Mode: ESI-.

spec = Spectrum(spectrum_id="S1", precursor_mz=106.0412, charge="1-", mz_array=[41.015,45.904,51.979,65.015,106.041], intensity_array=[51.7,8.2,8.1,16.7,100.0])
Ion C5H4N3-, likely [M-H]- of C5H5N3; structure open. RT = 1136 s CE 77.
Assigned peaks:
m/z 65.015 C3HN2- (loss of C2H3N)
m/z 106.041 C5H4N3- (precursor)

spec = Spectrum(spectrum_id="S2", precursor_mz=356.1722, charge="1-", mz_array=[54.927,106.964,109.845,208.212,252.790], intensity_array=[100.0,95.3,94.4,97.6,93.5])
Best ion formula, uncertain: C17H26NO7-. A better scan would help confirm this. Much of the strong signal is not assigned to this ion. RT = 1136 s CE 77.

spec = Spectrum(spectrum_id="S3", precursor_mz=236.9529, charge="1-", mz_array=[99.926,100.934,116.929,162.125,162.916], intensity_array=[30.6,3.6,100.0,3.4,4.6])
Reads as metal adduct ion. RT = 1137 s CE 77.

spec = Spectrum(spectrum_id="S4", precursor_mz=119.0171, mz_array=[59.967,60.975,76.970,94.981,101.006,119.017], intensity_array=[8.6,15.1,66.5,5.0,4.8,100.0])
Best ion formula, uncertain: C4H7O2S-. Class: Sulfonyls. RT = 1137 s CE 77.
Assigned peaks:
m/z 60.975 CHOS- (loss of C3H6O)
m/z 76.970 CHO2S- (loss of C3H6)
m/z 101.006 C4H5OS- (loss of H2O)
m/z 119.017 C4H7O2S- (precursor)

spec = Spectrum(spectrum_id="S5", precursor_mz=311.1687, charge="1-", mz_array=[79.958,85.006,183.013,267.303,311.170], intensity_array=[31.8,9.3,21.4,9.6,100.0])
Best ion formula, uncertain: C17H27O3S-. RT = 1137 s CE 77.
Assigned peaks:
m/z 183.013 C8H7O3S-
m/z 311.170 C17H27O3S- (precursor)

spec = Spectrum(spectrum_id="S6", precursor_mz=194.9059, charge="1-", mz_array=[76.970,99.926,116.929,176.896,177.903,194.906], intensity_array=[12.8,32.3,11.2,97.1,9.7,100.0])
Reads as inorganic or metal-containing ion. RT = 1137 s CE 77.

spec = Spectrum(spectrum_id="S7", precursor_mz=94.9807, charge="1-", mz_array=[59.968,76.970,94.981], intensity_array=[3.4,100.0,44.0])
Composition CH3O3S-; not identified further. A better scan would help confirm this. RT = 1138 s CE 77.
Ranked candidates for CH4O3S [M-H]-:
Methanesulfonic acid, CS(=O)(=O)O: 19%
C=S(=O)(O)O: 3%
none of these: 78%
Assigned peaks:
m/z 76.970 CHO2S- (loss of H2O)
m/z 94.981 CH3O3S- (precursor)

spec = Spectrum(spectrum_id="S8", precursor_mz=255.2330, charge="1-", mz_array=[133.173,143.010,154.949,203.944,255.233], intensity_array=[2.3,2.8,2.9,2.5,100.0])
Composition C16H31O2-; not identified further. RT = 1138 s CE 77.

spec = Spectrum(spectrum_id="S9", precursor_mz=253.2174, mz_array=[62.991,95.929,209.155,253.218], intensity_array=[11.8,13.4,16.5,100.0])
Ion C16H29O2-, likely [M-H]- of C16H30O2; structure open. RT = 1138 s CE 77.

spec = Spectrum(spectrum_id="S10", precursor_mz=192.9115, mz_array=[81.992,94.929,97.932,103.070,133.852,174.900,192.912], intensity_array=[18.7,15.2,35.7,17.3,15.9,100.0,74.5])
Reads as inorganic or metal-containing ion. RT = 1138 s CE 77.

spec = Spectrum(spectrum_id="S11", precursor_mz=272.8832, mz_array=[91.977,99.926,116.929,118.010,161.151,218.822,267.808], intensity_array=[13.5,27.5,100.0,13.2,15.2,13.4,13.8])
Reads as inorganic or metal-containing ion. RT = 1138 s CE 77.

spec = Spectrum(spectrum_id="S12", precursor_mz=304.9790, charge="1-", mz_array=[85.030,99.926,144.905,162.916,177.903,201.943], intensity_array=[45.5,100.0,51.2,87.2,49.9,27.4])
Reads as inorganic or metal-containing ion. RT = 1139 s CE 77.

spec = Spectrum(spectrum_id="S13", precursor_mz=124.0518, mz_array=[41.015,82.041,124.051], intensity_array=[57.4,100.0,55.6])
Ion C5H6N3O-, likely [M-H]- of C5H7N3O; structure open. A better scan would help confirm this. RT = 1139 s CE 77.
Assigned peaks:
m/z 82.041 C3H4N3- (loss of C2H2O)
m/z 124.051 C5H6N3O- (precursor)

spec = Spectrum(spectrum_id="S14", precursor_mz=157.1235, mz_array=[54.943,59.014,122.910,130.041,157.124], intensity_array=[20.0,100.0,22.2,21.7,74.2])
Ion C9H17O2-, likely [M-H]- of C9H18O2; structure open. The spectrum may be mixed. RT = 1139 s CE 77.
Ranked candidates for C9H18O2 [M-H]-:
Heptyl acetate, CCCCCCCOC(C)=O: 32%
none of these: 68%
Assigned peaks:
m/z 59.014 C2H3O2- (loss of C7H14)
m/z 157.124 C9H17O2- (precursor)

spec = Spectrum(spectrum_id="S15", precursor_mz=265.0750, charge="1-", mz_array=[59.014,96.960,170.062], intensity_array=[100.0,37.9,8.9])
Composition C10H17O6S-; not identified further. A better scan would help confirm this. RT = 1139 s CE 77.
Assigned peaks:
m/z 59.014 C2H3O2-
m/z 96.960 HO4S-

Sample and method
Organism or sample type: Escherichia coli
MS platform: Thermo Orbitrap Exploris 240
Run details: dose: 4x MIC; strain: clinical isolate; material: bacterial cell pellet; time: 4 h
Data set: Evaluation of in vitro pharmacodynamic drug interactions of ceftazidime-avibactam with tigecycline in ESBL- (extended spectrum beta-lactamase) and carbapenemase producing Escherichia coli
